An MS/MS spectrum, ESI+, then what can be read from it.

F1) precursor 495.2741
strong (>30%): 126.0223 [C2H8NO3S+] 209.1332 [C16H17+] 333.2235 [C21H33OS+]
medium (5-30%): 85.0289 [C4H5O2+] 157.1012 [C12H13+] 171.1163 [C13H15+] 199.1476 [C15H19+] 208.0633 210.1365 227.1416 275.1779 [C13H27N2O2S+] 293.1901 [C13H29N2O3S+] 315.2115 [C16H31N2O2S+] 334.2219 351.2334 352.2385 370.2612 458.2403 476.2483 495.2720 [C22H43N2O8S+ precursor]
weak (<5%): 144.1024 [C7H14NO2+] 159.1149 163.1487 181.1606 235.1498 245.1751 335.2331 369.2448
Call: C22H43N2O8S+; most likely C22H42N2O8S as [M+H]+. No structure assigned. A better scan would help confirm this. (p = 0.82). Retention time: 239 s.
Possible structures for C22H42N2O8S [M+H]+ (probability): C[N+](C)(C)CC(CC(=O)[O-])OC(=O)CCCCCCCCCCCC(=O)NCCS(=O)(=O)O (in silico): 17% | not listed: 83%

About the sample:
Sample origin: Acinonyx jubatus
MS platform: maXis
Run details: material: feces; health: healthy; treatment: Special Beef diet
Title: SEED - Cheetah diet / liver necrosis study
Keywords: cheetah, liver, diet, food, fecal
Accession: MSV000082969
